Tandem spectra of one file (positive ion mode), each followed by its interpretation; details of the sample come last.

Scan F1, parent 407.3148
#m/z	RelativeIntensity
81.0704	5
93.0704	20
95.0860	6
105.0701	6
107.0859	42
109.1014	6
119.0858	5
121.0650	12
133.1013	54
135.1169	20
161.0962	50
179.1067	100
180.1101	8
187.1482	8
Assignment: Low-mass fragments fit 109.1014 C8H13+, 107.0859 C8H11+, 105.0701 C8H9+, 95.0860 C7H11+, 93.0704 C7H9+, 81.0704 C6H9+. RT = 494 s

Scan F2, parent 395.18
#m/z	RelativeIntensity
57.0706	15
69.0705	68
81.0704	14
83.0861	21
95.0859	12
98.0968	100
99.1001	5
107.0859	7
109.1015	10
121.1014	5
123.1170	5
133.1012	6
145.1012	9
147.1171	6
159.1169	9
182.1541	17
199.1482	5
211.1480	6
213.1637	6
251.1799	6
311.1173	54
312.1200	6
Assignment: Low-mass fragments fit 109.1015 C8H13+, 107.0859 C8H11+, 98.0968 C6H12N+, 95.0859 C7H11+, 83.0861 C6H11+, 81.0704 C6H9+, 69.0705 C5H9+, 57.0706 C4H9+. RT = 494 s

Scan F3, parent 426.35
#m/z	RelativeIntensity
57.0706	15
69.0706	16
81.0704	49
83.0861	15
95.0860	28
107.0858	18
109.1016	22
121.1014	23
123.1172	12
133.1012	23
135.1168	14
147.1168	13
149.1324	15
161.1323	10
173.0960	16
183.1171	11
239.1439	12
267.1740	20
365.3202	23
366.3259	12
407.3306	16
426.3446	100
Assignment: Low-mass fragments fit 161.1323 C12H17+, 149.1324 C11H17+, 109.1016 C8H13+, 107.0858 C8H11+, 95.0860 C7H11+, 83.0861 C6H11+, 81.0704 C6H9+, 69.0706 C5H9+, 57.0706 C4H9+. RT = 495 s

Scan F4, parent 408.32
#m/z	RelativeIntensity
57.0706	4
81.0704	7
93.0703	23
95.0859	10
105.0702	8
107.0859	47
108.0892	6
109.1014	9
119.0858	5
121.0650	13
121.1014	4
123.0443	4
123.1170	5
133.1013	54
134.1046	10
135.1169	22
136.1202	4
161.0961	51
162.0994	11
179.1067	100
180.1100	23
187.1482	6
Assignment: Low-mass fragments fit 109.1014 C8H13+, 107.0859 C8H11+, 105.0702 C8H9+, 95.0859 C7H11+, 93.0703 C7H9+, 81.0704 C6H9+. RT = 495 s

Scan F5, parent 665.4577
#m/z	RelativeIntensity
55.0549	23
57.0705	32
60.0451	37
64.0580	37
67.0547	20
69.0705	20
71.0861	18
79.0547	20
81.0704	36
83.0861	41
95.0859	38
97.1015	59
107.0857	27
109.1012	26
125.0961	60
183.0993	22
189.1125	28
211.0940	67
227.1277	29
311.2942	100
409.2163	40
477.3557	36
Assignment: Low-mass fragments fit 109.1012 C8H13+, 107.0857 C8H11+, 97.1015 C7H13+, 95.0859 C7H11+, 83.0861 C6H11+, 81.0704 C6H9+, 79.0547 C6H7+, 71.0861 C5H11+, 69.0705 C5H9+, 67.0547 C5H7+, 60.0451 C2H6NO+, 57.0705 C4H9+, 55.0549 C4H7+. RT = 495 s

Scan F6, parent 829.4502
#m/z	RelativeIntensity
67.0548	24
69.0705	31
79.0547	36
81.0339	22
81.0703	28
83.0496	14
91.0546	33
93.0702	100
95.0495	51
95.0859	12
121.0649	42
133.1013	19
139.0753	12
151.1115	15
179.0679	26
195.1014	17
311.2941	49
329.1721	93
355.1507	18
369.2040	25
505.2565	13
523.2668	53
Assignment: Low-mass fragments fit 95.0859 C7H11+, 95.0495 C6H7O+, 93.0702 C7H9+, 91.0546 C7H7+, 83.0496 C5H7O+, 81.0703 C6H9+, 81.0339 C5H5O+, 79.0547 C6H7+, 69.0705 C5H9+, 67.0548 C5H7+. Commonly read as 91.0546 (benzyl or tropylium), though other structures fit. RT = 497 s

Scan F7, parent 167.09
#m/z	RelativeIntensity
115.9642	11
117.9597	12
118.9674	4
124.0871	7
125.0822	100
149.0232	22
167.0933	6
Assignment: Low-mass fragments fit 125.0822 C5H9N4+. RT = 497 s

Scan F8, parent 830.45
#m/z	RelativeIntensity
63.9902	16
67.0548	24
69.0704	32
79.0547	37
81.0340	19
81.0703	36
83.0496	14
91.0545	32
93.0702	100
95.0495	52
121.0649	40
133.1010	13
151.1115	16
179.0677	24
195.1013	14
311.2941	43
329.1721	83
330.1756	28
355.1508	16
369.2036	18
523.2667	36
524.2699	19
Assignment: Low-mass fragments fit 95.0495 C6H7O+, 93.0702 C7H9+, 91.0545 C7H7+, 83.0496 C5H7O+, 81.0703 C6H9+, 81.0340 C5H5O+, 79.0547 C6H7+, 69.0704 C5H9+, 67.0548 C5H7+. Commonly read as 91.0545 (benzyl or tropylium), though other structures fit. RT = 497 s

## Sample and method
Sample origin: Euphorbiaceae
Mass spectrometer: Q-Exactive Plus
Preparation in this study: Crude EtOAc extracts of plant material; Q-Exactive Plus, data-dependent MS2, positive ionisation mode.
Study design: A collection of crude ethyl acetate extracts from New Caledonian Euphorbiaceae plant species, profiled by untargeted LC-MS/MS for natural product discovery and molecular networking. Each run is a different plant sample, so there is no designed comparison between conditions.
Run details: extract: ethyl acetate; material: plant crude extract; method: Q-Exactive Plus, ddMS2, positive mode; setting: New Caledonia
Study: New Caledonian Euphorbiaceae part1
Tags: euphorbiaceae, new-caledonia
